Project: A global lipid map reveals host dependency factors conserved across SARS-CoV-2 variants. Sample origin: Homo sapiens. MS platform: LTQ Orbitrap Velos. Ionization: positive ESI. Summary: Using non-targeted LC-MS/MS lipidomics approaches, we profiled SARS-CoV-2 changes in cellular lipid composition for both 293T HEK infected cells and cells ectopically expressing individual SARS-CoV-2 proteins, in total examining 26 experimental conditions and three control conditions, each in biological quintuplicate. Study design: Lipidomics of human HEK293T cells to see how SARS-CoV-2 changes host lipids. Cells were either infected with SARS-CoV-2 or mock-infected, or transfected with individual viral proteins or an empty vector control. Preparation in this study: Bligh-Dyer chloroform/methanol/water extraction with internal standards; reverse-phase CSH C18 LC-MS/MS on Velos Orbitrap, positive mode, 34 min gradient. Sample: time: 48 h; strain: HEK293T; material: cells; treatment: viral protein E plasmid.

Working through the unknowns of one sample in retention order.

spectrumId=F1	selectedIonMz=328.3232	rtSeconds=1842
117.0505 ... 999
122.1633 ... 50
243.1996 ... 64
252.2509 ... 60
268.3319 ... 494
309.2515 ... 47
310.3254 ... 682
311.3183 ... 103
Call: Tentative composition C20H42NO2+. Much of the strong signal is not assigned to this ion.

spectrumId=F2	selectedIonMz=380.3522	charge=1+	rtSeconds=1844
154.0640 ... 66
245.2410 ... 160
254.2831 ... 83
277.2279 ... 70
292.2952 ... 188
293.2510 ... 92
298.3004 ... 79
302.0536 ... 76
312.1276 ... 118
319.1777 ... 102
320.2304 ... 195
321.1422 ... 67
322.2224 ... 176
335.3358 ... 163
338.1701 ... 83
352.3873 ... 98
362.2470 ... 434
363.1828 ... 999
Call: Tentative composition C22H47NNaO2+. This ion alone may not settle the call. Much of the strong signal is not assigned to this ion.

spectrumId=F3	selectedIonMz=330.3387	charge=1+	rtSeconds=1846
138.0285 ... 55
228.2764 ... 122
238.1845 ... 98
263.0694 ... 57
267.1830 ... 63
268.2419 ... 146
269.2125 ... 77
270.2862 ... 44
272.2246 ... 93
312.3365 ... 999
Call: Tentative composition C20H44NO2+. Much of the strong signal is not assigned to this ion.

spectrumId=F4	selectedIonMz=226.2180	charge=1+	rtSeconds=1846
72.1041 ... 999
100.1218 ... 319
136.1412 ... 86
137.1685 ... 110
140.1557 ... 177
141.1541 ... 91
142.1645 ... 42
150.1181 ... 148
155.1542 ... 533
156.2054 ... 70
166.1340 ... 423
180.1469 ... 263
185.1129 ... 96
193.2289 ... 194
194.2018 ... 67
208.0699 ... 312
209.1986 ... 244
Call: Tentative composition C14H28NO+. This scan alone may not settle the call. Much of the strong signal is not assigned to this ion.

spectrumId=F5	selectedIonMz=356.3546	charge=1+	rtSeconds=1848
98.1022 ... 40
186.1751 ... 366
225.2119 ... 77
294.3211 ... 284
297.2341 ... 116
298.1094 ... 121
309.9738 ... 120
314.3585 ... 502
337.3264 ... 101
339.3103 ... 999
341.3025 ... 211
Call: Tentative composition C22H46NO2+.

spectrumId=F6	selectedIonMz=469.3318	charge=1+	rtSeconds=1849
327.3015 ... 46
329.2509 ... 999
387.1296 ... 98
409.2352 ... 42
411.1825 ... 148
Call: Tentative composition C28H46NaO4+. This scan alone may not settle the call. Much of the strong signal is not assigned to this ion.

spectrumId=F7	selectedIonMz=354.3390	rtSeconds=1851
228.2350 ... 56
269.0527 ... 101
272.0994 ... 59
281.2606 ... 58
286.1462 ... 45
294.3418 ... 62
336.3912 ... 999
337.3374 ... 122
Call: Tentative composition C22H44NO2+. This scan alone may not settle the call. Much of the strong signal is not assigned to this ion.

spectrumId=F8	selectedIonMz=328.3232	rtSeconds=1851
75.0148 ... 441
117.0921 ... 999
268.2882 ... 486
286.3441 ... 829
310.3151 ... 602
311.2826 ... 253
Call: Tentative composition C20H42NO2+.

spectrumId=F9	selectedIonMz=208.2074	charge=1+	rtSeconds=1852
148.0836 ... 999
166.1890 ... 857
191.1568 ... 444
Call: Tentative composition C14H26N+. Much of the strong signal is not assigned to this ion.

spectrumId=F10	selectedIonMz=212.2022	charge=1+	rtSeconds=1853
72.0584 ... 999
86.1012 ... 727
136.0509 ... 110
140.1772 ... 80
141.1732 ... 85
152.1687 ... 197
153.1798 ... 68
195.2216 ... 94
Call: Tentative composition C13H26NO+. This scan alone may not settle the call. Much of the strong signal is not assigned to this ion.

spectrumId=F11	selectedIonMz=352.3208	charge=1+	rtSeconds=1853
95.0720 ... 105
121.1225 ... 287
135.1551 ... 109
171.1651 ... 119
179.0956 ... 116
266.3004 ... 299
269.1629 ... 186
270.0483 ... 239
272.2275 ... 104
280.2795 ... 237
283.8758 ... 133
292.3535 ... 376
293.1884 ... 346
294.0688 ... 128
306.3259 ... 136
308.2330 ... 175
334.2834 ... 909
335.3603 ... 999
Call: Tentative composition C20H43NNaO2+. This ion alone may not settle the call. Much of the strong signal is not assigned to this ion.

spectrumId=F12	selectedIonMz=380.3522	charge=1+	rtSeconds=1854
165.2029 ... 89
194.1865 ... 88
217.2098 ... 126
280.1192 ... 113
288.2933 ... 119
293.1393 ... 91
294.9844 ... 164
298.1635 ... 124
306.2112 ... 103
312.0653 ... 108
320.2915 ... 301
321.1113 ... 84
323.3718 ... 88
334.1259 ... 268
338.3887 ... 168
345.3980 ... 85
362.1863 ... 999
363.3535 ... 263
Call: Tentative composition C22H47NNaO2+. This ion alone may not settle the call.

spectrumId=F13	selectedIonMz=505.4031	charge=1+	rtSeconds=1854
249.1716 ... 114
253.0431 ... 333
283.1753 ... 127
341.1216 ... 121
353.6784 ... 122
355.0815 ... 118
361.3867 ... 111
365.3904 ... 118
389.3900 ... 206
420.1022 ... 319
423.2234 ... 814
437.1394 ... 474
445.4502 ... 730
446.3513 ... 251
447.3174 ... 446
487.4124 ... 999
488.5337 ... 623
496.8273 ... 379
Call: Tentative composition C30H53N2O4+. This scan alone may not settle the call. Much of the strong signal is not assigned to this ion.

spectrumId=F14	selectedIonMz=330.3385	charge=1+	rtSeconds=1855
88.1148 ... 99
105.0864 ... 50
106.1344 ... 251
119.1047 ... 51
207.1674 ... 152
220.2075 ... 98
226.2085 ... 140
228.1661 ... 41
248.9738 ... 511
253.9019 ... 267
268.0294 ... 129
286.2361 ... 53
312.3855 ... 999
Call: Tentative composition C20H44NO2+. Much of the strong signal is not assigned to this ion.

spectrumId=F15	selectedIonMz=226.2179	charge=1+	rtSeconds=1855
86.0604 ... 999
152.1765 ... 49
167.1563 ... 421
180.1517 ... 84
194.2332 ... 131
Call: Tentative composition C14H28NO+.
Peak formulas, by exact mass: 86.0604 C4H8NO+ (loss of C10H20)

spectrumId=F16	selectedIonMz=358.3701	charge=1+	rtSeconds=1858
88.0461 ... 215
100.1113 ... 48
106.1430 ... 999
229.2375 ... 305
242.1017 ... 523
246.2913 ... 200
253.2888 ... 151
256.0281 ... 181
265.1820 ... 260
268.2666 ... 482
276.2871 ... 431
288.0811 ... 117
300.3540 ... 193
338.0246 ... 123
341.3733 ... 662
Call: Tentative composition C22H48NO2+.

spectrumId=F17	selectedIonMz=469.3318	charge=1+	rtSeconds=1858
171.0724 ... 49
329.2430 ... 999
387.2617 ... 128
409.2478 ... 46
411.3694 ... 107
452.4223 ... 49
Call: Tentative composition C28H46NaO4+. This scan alone may not settle the call.

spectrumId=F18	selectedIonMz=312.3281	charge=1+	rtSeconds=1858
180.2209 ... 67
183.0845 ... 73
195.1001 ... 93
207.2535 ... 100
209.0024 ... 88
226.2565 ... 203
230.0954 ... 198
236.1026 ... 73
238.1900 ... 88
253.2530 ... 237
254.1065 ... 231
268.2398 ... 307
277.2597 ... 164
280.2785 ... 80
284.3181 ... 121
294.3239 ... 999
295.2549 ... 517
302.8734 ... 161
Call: Ion formula C20H42NO+; adduct and structure open. This scan alone may not settle the call. Much of the strong signal is not assigned to this ion.

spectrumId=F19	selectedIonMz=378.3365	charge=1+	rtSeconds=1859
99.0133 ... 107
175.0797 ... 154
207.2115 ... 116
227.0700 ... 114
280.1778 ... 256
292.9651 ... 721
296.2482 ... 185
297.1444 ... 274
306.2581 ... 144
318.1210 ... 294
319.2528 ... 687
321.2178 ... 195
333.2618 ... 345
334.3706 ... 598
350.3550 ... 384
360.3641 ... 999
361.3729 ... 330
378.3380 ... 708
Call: Tentative composition C22H45NNaO2+. This ion alone may not settle the call. Much of the strong signal is not assigned to this ion.

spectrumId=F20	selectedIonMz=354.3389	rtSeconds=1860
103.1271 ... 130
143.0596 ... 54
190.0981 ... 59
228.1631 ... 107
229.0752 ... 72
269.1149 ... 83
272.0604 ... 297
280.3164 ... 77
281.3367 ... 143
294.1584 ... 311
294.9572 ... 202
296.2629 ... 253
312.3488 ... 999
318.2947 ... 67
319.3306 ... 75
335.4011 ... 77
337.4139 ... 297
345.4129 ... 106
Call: Tentative composition C22H44NO2+. This scan alone may not settle the call. Much of the strong signal is not assigned to this ion.

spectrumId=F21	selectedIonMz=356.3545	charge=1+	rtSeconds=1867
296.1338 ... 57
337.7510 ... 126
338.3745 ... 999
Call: Ion formula C22H46NO2+; adduct and structure open. Much of the strong signal is not assigned to this ion.

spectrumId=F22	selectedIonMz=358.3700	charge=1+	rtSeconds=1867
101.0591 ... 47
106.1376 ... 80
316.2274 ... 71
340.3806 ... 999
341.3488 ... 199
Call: Tentative composition C22H48NO2+.

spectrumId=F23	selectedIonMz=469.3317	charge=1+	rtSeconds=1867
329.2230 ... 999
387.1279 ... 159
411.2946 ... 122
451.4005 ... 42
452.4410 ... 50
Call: Tentative composition C28H46NaO4+. This scan alone may not settle the call. Much of the strong signal is not assigned to this ion.

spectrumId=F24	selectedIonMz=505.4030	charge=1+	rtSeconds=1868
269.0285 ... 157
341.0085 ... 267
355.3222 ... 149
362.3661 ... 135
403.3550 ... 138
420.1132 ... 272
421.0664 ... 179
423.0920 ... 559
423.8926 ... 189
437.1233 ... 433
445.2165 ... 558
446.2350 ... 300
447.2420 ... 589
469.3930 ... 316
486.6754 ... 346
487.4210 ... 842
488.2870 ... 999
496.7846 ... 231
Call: Tentative composition C30H53N2O4+. This scan alone may not settle the call. Much of the strong signal is not assigned to this ion.

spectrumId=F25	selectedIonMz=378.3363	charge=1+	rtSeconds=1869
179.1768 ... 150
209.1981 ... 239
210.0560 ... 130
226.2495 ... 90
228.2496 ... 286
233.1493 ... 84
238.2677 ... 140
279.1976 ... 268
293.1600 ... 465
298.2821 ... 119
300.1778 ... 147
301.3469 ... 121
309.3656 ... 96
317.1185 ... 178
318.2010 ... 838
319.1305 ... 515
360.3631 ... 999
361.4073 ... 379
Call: Ion formula C22H45NNaO2+; adduct and structure open. This ion alone may not settle the call. Much of the strong signal is not assigned to this ion.
